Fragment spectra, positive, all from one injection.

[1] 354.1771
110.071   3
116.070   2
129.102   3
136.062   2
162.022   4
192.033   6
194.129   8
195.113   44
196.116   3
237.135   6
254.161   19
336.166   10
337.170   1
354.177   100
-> Losses from the precursor: H2O to 336.166. No formula scored well. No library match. RT = 0.6 min

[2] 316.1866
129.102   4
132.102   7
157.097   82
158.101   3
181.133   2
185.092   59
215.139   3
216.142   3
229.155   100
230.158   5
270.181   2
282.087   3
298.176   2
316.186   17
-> C14H26N3O5+; most likely C14H25N3O5 as [M+H]+. No structure assigned. RT = 1.0 min.
Peak formulas, by exact mass: 132.102 = C6H14NO2+ | 157.097 = C7H13N2O2+ | 185.092 = C8H13N2O3+ | 229.155 = C11H21N2O3+ (C3H5NO2 lost) | 316.186 = C14H26N3O5+ precursor
Candidates for C14H25N3O5 [M+H]+, with the chance of each: Ser-Pro-Ile, CCC(C)C(NC(=O)C1CCCN1C(=O)C(N)CO)C(=O)O (0.30) | Ser-Pro-Leu, CC(C)CC(NC(=O)C1CCCN1C(=O)C(N)CO)C(=O)O (0.21) | something else (0.49)

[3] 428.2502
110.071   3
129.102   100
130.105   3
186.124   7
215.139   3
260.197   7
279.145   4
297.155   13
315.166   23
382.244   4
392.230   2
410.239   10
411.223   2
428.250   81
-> C19H34N5O6+; most likely C19H33N5O6 as [M+H]+. No structure assigned. RT = 1.4 min.
Peak formulas, by exact mass: 129.102 = C6H13N2O+ | 186.124 = C8H16N3O2+ | 260.197 = C12H26N3O3+ | 279.145 = C13H19N4O3+ | 297.155 = C13H21N4O4+ | 315.166 = C13H23N4O5+ | 410.239 = C19H32N5O5+ (H2O lost) | 428.250 = C19H34N5O6+ precursor

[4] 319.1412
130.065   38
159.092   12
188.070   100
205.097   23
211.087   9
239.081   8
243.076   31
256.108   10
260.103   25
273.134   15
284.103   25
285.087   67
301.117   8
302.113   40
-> [M+H]+ of C15H18N4O4; a weak lead is Asn-Trp, NC(=O)CC(N)C(=O)NC(Cc1c[nH]c2ccccc12)C(=O)O or something close to it. RT = 1.6 min.
Peak formulas, by exact mass: 130.065 = C9H8N+ | 159.092 = C10H11N2+ | 188.070 = C11H10NO2+ | 205.097 = C11H13N2O2+ | 211.087 = C13H11N2O+ | 239.081 = C14H11N2O2+ (CH8N2O2 lost) | 243.076 = C13H11N2O3+ (C2H8N2O lost) | 256.108 = C14H14N3O2+ (CH5NO2 lost) | 260.103 = C13H14N3O3+ (C2H5NO lost) | 273.134 = C14H17N4O2+ (CH2O2 lost) | 284.103 = C15H14N3O3+ (H2O + NH3 lost) | 302.113 = C15H16N3O4+ (NH3 lost)
Candidates for C15H18N4O4 [M+H]+, with the chance of each: Asn-Trp, NC(=O)CC(N)C(=O)NC(Cc1c[nH]c2ccccc12)C(=O)O (0.53) | something else (0.47)

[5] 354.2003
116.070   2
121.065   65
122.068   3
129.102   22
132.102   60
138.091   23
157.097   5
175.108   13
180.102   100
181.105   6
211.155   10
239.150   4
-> Ion formula probably C15H29N3NaO5+. The call may need more than this one scan. RT = 1.7 min.
Peak formulas, by exact mass: 121.065 = C8H9O+ | 129.102 = C6H13N2O+ | 132.102 = C6H14NO2+ | 138.091 = C8H12NO+ | 157.097 = C7H13N2O2+ | 175.108 = C7H15N2O3+ | 180.102 = C10H14NO2+

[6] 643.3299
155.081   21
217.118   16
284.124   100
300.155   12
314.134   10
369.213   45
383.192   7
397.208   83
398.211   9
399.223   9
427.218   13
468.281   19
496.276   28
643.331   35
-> No formula scored well. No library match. RT = 1.9 min

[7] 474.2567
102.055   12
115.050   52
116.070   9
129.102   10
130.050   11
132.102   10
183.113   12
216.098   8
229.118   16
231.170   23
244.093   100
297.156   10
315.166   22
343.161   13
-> Ion formula probably C20H36N5O8+. RT = 2.0 min.
Peak formulas, by exact mass: 102.055 = C4H8NO2+ | 115.050 = C4H7N2O2+ | 116.070 = C5H10NO2+ | 129.102 = C6H13N2O+ | 130.050 = C5H8NO3+ | 132.102 = C6H14NO2+ | 183.113 = C9H15N2O2+ | 216.098 = C8H14N3O4+ | 229.118 = C10H17N2O4+ | 231.170 = C11H23N2O3+ | 244.093 = C9H14N3O5+ | 315.166 = C13H23N4O5+ | 343.161 = C14H23N4O6+
Candidates for C20H35N5O8 [M+H]+, with the chance of each: Gln-Asp-Val-Leu, CC(C)CC(NC(=O)C(NC(=O)C(CC(=O)O)NC(=O)C(N)CCC(N)=O)C(C)C)C(=O)O (0.29) | something else (0.71)

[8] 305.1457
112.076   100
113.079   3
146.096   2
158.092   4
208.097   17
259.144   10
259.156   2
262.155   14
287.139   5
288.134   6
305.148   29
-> Formula candidates: C11H21N4O6+, score 0.45. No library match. RT = 2.0 min

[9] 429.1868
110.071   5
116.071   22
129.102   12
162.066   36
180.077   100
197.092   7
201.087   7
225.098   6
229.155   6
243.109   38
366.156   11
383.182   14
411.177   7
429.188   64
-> Losses from the precursor: CH2O2 to 383.182. Small ions: 116.071 C5H10NO2+, 110.071 C5H8N3+. Formula candidates: C20H25N6O5+, score 0.13. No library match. RT = 2.1 min

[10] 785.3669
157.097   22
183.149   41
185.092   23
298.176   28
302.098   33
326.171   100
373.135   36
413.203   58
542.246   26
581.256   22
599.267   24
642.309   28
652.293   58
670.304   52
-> Small ions: 157.097 C7H13N2O2+. No formula scored well. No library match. RT = 2.1 min

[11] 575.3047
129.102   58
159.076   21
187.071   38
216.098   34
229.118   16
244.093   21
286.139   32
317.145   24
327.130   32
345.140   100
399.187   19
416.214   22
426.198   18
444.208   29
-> Small ions: 159.076 C6H11N2O3+. No formula scored well. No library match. RT = 2.1 min

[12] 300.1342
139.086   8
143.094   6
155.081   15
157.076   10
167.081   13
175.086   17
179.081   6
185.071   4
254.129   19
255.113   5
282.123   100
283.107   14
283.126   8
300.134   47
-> [M+H]+ of C16H17N3O3; a weak lead is O=C1C2CC3(O)c4ccccc4NC3N2C(=O)C2CCCN12 or something close to it. RT = 2.2 min.
Peak formulas, by exact mass: 139.086 = C7H11N2O+ | 155.081 = C7H11N2O2+ | 157.076 = C10H9N2+ | 167.081 = C8H11N2O2+ | 175.086 = C10H11N2O+ | 179.081 = C9H11N2O2+ | 185.071 = C11H9N2O+ | 254.129 = C15H16N3O+ (CH2O2 lost) | 255.113 = C15H15N2O2+ (CH3NO lost) | 282.123 = C16H16N3O2+ (H2O lost) | 283.107 = C16H15N2O3+ (NH3 lost) | 300.134 = C16H18N3O3+ precursor
Candidates for C16H17N3O3 [M+H]+, with the chance of each: O=C1C2CC3(O)c4ccccc4NC3N2C(=O)C2CCCN12 (0.29) | something else (0.71)

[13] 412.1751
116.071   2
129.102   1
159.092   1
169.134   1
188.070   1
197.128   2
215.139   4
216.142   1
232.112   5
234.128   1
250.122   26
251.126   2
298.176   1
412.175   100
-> Losses from the precursor: C6H10O5 to 250.122, C6H12O6 to 232.112. Small ions: 116.071 C5H10NO2+. No formula scored well. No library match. RT = 2.3 min

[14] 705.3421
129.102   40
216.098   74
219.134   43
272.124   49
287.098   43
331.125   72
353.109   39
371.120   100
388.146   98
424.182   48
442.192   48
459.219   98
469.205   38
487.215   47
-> No formula scored well. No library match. RT = 2.3 min

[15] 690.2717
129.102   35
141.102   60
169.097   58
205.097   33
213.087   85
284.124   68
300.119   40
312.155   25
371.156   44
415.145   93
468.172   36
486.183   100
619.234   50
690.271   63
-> Formula candidates: C29H44N3O16+, score 0.46. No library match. RT = 2.3 min

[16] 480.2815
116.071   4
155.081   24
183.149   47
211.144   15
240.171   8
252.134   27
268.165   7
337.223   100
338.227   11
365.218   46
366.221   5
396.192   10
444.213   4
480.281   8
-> [M+H]+ of C23H37N5O6; a weak lead is CCC(C)C(NC(=O)C1CCCN1C(=O)CNC(=O)C1CCCN1)C(=O)N1CCCC1C(=O)O or something close to it. RT = 2.4 min.
Peak formulas, by exact mass: 155.081 = C7H11N2O2+ | 183.149 = C10H19N2O+ | 211.144 = C11H19N2O2+ | 240.171 = C12H22N3O2+ | 252.134 = C12H18N3O3+ | 268.165 = C13H22N3O3+ | 337.223 = C17H29N4O3+ | 365.218 = C18H29N4O4+ | 480.281 = C23H38N5O6+ precursor
Candidates for C23H37N5O6 [M+H]+, with the chance of each: CCC(C)C(NC(=O)C1CCCN1C(=O)CNC(=O)C1CCCN1)C(=O)N1CCCC1C(=O)O (0.41) | CC(C)CC(NC(=O)C1CCCN1C(=O)CNC(=O)C1CCCN1)C(=O)N1CCCC1C(=O)O (in silico) (0.04) | something else (0.55)

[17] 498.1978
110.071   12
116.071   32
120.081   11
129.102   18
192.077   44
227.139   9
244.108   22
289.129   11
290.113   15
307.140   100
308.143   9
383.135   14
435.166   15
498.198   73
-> Ion formula probably C24H28N5O7+. RT = 2.5 min.
Peak formulas, by exact mass: 110.071 = C5H8N3+ | 116.071 = C5H10NO2+ | 120.081 = C8H10N+ | 129.102 = C6H13N2O+ | 192.077 = C9H10N3O2+ | 227.139 = C11H19N2O3+ | 244.108 = C13H14N3O2+ | 290.113 = C14H16N3O4+ | 307.140 = C14H19N4O4+ | 383.135 = C19H19N4O5+ | 435.166 = C23H23N4O5+ (CH5NO2 lost) | 498.198 = C24H28N5O7+ precursor

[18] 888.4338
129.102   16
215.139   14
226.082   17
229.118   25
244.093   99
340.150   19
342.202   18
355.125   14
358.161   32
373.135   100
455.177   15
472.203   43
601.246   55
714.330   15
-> No formula scored well. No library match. RT = 2.6 min

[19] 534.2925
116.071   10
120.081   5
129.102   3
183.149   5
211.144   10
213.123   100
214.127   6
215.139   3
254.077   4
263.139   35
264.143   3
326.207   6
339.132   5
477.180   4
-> Small ions: 116.071 C5H10NO2+. No formula scored well. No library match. RT = 2.6 min

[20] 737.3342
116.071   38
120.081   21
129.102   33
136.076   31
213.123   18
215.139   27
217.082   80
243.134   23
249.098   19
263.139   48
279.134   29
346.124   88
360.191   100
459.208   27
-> Small ions: 136.076 C8H10NO+, 120.081 C8H10N+, 116.071 C5H10NO2+. Formula candidates: C32H53N2O17+, score 0.32. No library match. RT = 2.6 min

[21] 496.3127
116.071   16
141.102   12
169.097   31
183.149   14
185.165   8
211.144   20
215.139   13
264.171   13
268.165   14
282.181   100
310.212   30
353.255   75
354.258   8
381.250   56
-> C24H42N5O6+; most likely C24H41N5O6 as [M+H]+. No structure assigned. RT = 2.6 min.
Peak formulas, by exact mass: 116.071 = C5H10NO2+ | 141.102 = C7H13N2O+ | 169.097 = C8H13N2O2+ | 183.149 = C10H19N2O+ | 185.165 = C10H21N2O+ | 211.144 = C11H19N2O2+ | 215.139 = C10H19N2O3+ | 264.171 = C14H22N3O2+ | 268.165 = C13H22N3O3+ | 282.181 = C14H24N3O3+ | 310.212 = C16H28N3O3+ | 353.255 = C18H33N4O3+ | 381.250 = C19H33N4O4+

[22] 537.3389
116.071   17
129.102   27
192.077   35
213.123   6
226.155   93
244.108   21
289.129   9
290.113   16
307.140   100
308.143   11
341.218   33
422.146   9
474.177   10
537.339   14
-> C26H45N6O6+; most likely C26H44N6O6 as [M+H]+. No structure assigned. Class: Polypeptides. A better scan would help confirm this. RT = 2.7 min.
Peak formulas, by exact mass: 116.071 = C5H10NO2+ | 129.102 = C6H13N2O+ | 192.077 = C9H10N3O2+ | 213.123 = C10H17N2O3+ | 226.155 = C11H20N3O2+ | 244.108 = C13H14N3O2+ | 289.129 = C14H17N4O3+ | 290.113 = C14H16N3O4+ | 307.140 = C14H19N4O4+ | 341.218 = C16H29N4O4+ | 537.339 = C26H45N6O6+ precursor
Candidates for C26H44N6O6 [M+H]+, with the chance of each: CC(C)C(NC(=O)C1CCCN1)C(=O)N1CCCC1C(=O)NC(CCCCN)C(=O)N1CCCC1C(=O)O (in silico) (0.14) | something else (0.86)

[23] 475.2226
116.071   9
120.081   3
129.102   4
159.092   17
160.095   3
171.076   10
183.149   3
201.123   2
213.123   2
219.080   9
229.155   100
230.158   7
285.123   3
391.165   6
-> C20H35N4O7S+; most likely C20H34N4O7S as [M+H]+. No structure assigned. RT = 2.7 min.
Peak formulas, by exact mass: 116.071 = C5H10NO2+ | 159.092 = C10H11N2+ | 171.076 = C7H11N2O3+ | 229.155 = C11H21N2O3+ | 391.165 = C15H27N4O6S+ (C5H8O lost)

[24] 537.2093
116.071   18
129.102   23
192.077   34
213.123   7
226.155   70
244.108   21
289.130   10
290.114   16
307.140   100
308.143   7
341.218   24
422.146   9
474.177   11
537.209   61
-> Small ions: 116.071 C5H10NO2+. No formula scored well. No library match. RT = 2.7 min

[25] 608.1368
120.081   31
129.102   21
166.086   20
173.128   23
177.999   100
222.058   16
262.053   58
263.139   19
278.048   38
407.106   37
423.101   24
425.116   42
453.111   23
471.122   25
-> Small ions: 120.081 C8H10N+. No formula scored well. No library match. RT = 2.7 min

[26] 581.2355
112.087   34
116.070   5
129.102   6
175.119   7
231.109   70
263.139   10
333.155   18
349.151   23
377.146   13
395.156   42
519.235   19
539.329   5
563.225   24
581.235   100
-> C28H33N6O8+; most likely C28H32N6O8 as [M+H]+. No structure assigned. RT = 2.8 min.
Peak formulas, by exact mass: 112.087 = C5H10N3+ | 116.070 = C5H10NO2+ | 129.102 = C6H13N2O+ | 175.119 = C6H15N4O2+ | 231.109 = C8H15N4O4+ | 263.139 = C14H19N2O3+ | 349.151 = C16H21N4O5+ | 377.146 = C17H21N4O6+ | 395.156 = C17H23N4O7+ | 519.235 = C27H31N6O5+ (CH2O3 lost) | 563.225 = C28H31N6O7+ (H2O lost) | 581.235 = C28H33N6O8+ precursor

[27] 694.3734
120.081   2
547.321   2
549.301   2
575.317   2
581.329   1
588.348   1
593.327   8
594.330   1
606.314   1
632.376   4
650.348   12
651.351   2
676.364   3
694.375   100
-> Ion formula probably C30H53N7NaO10+. RT = 2.8 min.
Peak formulas, by exact mass: 120.081 = C8H10N+ | 632.376 = C29H51N7NaO7+ (CH2O3 lost) | 676.364 = C30H51N7NaO9+ (H2O lost) | 694.375 = C30H53N7NaO10+ precursor
Candidates for C30H53N7O10 [M+Na]+, with the chance of each: CC(=O)NC(C(=O)NC(CO)C(=O)NC(C)C(=O)NC(C(=O)NC(CC(C)C)C(=O)NC(C=O)CCC(=O)N(C)C)C(C)C)C(C)O (0.12) | something else (0.88)

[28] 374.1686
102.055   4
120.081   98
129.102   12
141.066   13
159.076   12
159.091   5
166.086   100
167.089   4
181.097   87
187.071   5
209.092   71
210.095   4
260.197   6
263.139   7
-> C19H24N3O5+; most likely C19H23N3O5 as [M+H]+. No structure assigned. RT = 2.8 min.
Peak formulas, by exact mass: 102.055 = C4H8NO2+ | 120.081 = C8H10N+ | 129.102 = C6H13N2O+ | 141.066 = C6H9N2O2+ | 159.076 = C6H11N2O3+ | 159.091 = C10H11N2+ | 166.086 = C9H12NO2+ | 181.097 = C9H13N2O2+ | 187.071 = C7H11N2O4+ | 209.092 = C10H13N2O3+ | 263.139 = C14H19N2O3+
Candidates for C19H23N3O5 [M+H]+, with the chance of each: O=C1CCC(C(=O)N2CCCC2C(=O)NC(Cc2ccccc2)C(=O)O)N1 (in silico) (0.12) | O=C1CCC(C(=O)NC(Cc2ccccc2)C(=O)N2CCCC2C(=O)O)N1 (0.05) | something else (0.83)

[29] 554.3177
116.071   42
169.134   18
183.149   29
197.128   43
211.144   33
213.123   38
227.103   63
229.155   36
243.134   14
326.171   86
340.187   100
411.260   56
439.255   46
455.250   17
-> C26H44N5O8+; most likely C26H43N5O8 as [M+H]+. No structure assigned. RT = 2.8 min.
Peak formulas, by exact mass: 116.071 = C5H10NO2+ | 169.134 = C9H17N2O+ | 183.149 = C10H19N2O+ | 197.128 = C10H17N2O2+ | 211.144 = C11H19N2O2+ | 213.123 = C10H17N2O3+ | 227.103 = C10H15N2O4+ | 229.155 = C11H21N2O3+ | 243.134 = C11H19N2O4+ | 326.171 = C15H24N3O5+ | 340.187 = C16H26N3O5+ | 411.260 = C20H35N4O5+ | 439.255 = C21H35N4O6+ | 455.250 = C21H35N4O7+ (C5H9NO lost)

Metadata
Species: Streptomyces sp.
Acquired on: Q Exactive
This injection: material: culture extract; time: 14 days; method: C18 reversed phase, positive mode DDA, Q Exactive; extract: methanol; medium: ISP-2 agar
Study: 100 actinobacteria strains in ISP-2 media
